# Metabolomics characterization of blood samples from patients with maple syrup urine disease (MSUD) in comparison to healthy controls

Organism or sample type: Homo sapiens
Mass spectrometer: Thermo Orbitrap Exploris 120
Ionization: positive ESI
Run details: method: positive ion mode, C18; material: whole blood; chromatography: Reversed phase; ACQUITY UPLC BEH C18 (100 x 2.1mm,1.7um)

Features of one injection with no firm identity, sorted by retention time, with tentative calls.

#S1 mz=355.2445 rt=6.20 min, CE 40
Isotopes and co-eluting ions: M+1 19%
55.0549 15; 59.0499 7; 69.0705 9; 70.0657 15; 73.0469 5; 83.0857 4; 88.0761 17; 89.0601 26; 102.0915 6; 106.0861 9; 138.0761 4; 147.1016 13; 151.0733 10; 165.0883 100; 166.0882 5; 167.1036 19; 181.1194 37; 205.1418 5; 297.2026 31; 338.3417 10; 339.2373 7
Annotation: By mass alone: 147.1016 C7H15O3+, 106.0861 C4H12NO2+, 102.0915 C5H12NO+, 89.0601 C4H9O2+, 88.0761 C4H10NO+, 70.0657 C4H8N+, 69.0705 C5H9+, 55.0549 C4H7+.

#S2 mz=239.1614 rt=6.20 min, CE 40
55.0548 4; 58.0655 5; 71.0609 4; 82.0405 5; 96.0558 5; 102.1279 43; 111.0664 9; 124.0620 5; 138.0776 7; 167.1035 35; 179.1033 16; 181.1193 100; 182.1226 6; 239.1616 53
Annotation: By mass alone: 138.0776 C5H8N5+, 111.0664 C4H7N4+, 102.1279 C6H16N+, 96.0558 C4H6N3+, 58.0655 C3H8N+.

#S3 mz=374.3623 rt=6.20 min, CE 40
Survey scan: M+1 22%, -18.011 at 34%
57.0705 5 (C4H9+); 70.0656 11 (C4H8N+); 71.0860 2 (C5H11+); 88.0761 16 (C4H10NO+); 102.0915 9 (C5H12NO+); 312.3254 41 (C20H42NO+ loss of C2H6O2); 313.3284 7; 356.3521 3 (C22H46NO2+ loss of H2O); 374.3622 100 (C22H48NO3+ precursor)
Annotation: Tentatively 2-[hexadecyl-[2-(2-hydroxyethoxy)ethyl]amino]ethanol, CCCCCCCCCCCCCCCCN(CCO)CCOCCO or a related isomer (C22H47NO3, [M+H]+). Estimated probability 0.62.
Structure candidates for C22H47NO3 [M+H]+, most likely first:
  2-[hexadecyl-[2-(2-hydroxyethoxy)ethyl]amino]ethanol, CCCCCCCCCCCCCCCCN(CCO)CCOCCO 0.62
  something else 0.38

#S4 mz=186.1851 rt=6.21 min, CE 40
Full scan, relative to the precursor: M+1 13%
55.0546 3 (C4H7+); 57.0704 13 (C4H9+); 67.0545 1 (C5H7+); 69.0706 2 (C5H9+); 71.0855 2 (C5H11+); 74.0600 6 (C3H8NO+); 81.0700 2 (C6H9+); 83.0856 4 (C6H11+); 88.0221 10; 88.0761 17 (C4H10NO+ loss of C7H14); 102.0912 10 (C5H12NO+ loss of C6H12); 116.1067 2 (C6H14NO+ loss of C5H10); 116.9524 1; 121.9935 3; 126.0550 2; 145.0106 1; 186.1850 100 (C11H24NO+ precursor)
Annotation: Tentatively undecanamide, CCCCCCCCCCC(N)=O or a related isomer (C11H23NO, [M+H]+). Estimated probability 0.69.
Structure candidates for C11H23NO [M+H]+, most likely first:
  undecanamide, CCCCCCCCCCC(N)=O 0.69
  something else 0.31

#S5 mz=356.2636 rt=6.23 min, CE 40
55.0548 64 (C4H7+); 57.0707 16 (C4H9+); 58.0655 5; 59.0497 17 (C3H7O+); 69.0703 46 (C5H9+); 70.0656 78; 83.0859 24 (C6H11+); 88.0760 100; 89.0599 56 (C4H9O2+); 89.0800 5; 97.1012 10 (C7H13+); 102.0913 25; 106.0864 56; 147.1013 33 (C7H15O3+); 165.0889 13; 177.0883 15; 179.1038 9; 181.1191 10; 191.1025 10; 193.1192 50; 205.1428 12; 223.1283 23; 239.1624 10; 312.3253 7; 338.3409 53; 339.2365 21; 339.3435 7
Annotation: Best ion formula, uncertain: C16H38NO7+. Estimated probability 0.53. The spectrum may be mixed.

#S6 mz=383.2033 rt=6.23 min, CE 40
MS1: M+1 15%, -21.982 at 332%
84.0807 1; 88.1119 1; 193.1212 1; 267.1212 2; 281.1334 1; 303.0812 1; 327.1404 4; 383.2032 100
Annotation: By mass alone: 88.1119 C5H14N+, 84.0807 C5H10N+.

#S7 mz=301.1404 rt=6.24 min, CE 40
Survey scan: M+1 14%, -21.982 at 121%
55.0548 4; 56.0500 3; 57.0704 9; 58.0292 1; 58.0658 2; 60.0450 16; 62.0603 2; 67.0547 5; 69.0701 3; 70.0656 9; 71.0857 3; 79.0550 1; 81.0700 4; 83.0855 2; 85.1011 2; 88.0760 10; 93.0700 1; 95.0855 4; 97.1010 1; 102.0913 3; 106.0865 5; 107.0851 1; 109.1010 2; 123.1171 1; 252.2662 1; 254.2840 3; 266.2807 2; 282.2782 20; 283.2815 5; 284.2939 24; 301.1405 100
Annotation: By mass alone: 109.1010 C8H13+, 107.0851 C8H11+, 106.0865 C4H12NO2+, 102.0913 C5H12NO+, 97.1010 C7H13+, 95.0855 C7H11+, 88.0760 C4H10NO+, 85.1011 C6H13+, 83.0855 C6H11+, 81.0700 C6H9+, 71.0857 C5H11+, 70.0656 C4H8N+, 69.0701 C5H9+, 67.0547 C5H7+, 62.0603 C2H8NO+, 60.0450 C2H6NO+, 57.0704 C4H9+, 56.0500 C3H6N+, 55.0548 C4H7+.

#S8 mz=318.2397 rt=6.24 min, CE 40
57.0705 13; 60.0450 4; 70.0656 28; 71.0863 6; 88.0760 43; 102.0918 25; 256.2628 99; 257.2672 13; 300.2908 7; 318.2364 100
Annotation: The ion is C18H33NNaO2+. This ion alone may not settle the call. The spectrum may be mixed.

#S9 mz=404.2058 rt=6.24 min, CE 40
85.0288 100 (C4H5O2+); 86.0321 6; 341.2679 5
Annotation: Best ion formula, uncertain: C22H30NO6+. Estimated probability 0.56. The spectrum may be mixed.
Structure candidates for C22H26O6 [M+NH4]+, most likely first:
  Tofogliflozin, CCc1ccc(Cc2ccc3c(c2)C2(OC3)OC(CO)C(O)C(O)C2O)cc1 0.30
  Cc1ccc(C2OC3COC(c4ccc(C)cc4)OC3C(C(O)CO)O2)cc1 0.03
  something else 0.67

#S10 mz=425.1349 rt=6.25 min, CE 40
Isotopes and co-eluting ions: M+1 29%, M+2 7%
60.0813 12; 85.0287 100 (C4H5O2+)
Annotation: C22H26KO6+; most likely C22H26O6 as [M+K]+. No structure assigned. This ion alone may not settle the call. Estimated probability 0.76.

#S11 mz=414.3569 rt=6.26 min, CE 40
85.0287 9 (C4H5O2+); 89.0600 5; 91.0544 5 (C7H7+); 119.0854 100 (C9H11+); 414.3569 5 (C24H48NO4+ precursor)
Annotation: Best ion formula, uncertain: C24H48NO4+. Estimated probability 0.75. The spectrum may be mixed.

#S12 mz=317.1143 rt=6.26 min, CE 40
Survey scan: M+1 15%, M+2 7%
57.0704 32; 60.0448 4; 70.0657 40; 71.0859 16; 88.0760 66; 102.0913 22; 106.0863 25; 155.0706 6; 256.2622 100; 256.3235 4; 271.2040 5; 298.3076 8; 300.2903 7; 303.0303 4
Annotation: By mass alone: 155.0706 C8H11O3+, 106.0863 C4H12NO2+, 102.0913 C5H12NO+, 88.0760 C4H10NO+, 71.0859 C5H11+, 70.0657 C4H8N+, 57.0704 C4H9+.

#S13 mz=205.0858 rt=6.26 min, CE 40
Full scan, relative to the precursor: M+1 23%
57.0705 6 (C4H9+); 121.0271 8; 149.0231 100 (C8H5O3+ loss of C4H8); 150.0265 7
Annotation: [M+H-H2O]+ of C12H14O4, probably Monobutyl phthalate, CCCCOC(=O)c1ccccc1C(=O)O. Estimated probability 0.81.
Structure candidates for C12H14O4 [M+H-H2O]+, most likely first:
  Monobutyl phthalate, CCCCOC(=O)c1ccccc1C(=O)O 0.81
  something else 0.19

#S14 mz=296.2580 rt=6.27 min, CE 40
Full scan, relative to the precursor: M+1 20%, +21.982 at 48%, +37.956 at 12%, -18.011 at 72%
55.0186 6 (C3H3O+); 55.0548 19 (C4H7+); 57.0704 19 (C4H9+); 67.0547 47 (C5H7+); 69.0704 26 (C5H9+); 71.0857 10 (C5H11+); 79.0545 18 (C6H7+); 81.0702 59 (C6H9+); 83.0858 17 (C6H11+); 91.0545 8 (C7H7+); 93.0700 25 (C7H9+); 95.0856 56 (C7H11+); 107.0857 20 (C8H11+); 109.1015 29 (C8H13+); 121.1013 22 (C9H13+); 123.1167 14 (C9H15+); 131.0855 8 (C10H11+); 133.1009 7 (C10H13+); 135.1165 16 (C10H15+); 137.1325 7 (C10H17+); 138.0763 12; 147.1171 8 (C11H15+); 149.1328 9 (C11H17+); 153.1276 7 (C10H17O+); 163.1473 9; 165.0878 28; 167.1037 76; 181.1195 100; 233.2265 8 (C17H29+ loss of CH5NO2); 243.2107 17 (C18H27+ loss of 2 H2O + NH3); 256.2627 21; 261.2190 35; 278.2481 20 (C18H32NO+ loss of H2O); 279.2309 56; 280.2369 9; 296.2544 36
Annotation: The ion is C18H34NO2+. Estimated probability 0.98.

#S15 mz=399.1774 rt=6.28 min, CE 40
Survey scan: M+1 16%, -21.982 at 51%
60.0813 11; 85.0287 100 (C4H5O2+); 341.2680 5
Annotation: [M+K]+ of C18H32O7, probably Tributyl citrate, CCCCOC(=O)CC(O)(CC(=O)OCCCC)C(=O)OCCCC. Class: Carboxylic acids and derivatives. This ion alone may not settle the call. Estimated probability 0.77.
